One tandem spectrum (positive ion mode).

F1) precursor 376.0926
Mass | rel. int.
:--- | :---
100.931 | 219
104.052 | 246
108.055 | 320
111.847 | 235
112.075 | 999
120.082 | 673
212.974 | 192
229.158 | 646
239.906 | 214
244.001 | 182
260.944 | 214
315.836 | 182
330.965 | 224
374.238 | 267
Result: No confident formula. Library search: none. Elutes at 3.5 min.

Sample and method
Mass spectrometer: maXis
Study design: Spectral library of NIH Natural Product Library compounds, each acquired as a single pure compound at 10 µM in methanol by LC-MS/MS. There is no biological comparison; the runs serve as reference spectra.
Preparation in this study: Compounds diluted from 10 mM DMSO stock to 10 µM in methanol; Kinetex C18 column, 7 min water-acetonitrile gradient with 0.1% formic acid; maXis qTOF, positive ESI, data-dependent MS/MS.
Sample metadata: run type: standard; method: Bruker maXis qTOF, positive ESI, C18 reversed phase LC-MS/MS; material: natural product library compound MLS001140853
Dataset: NIH Natural Products Library
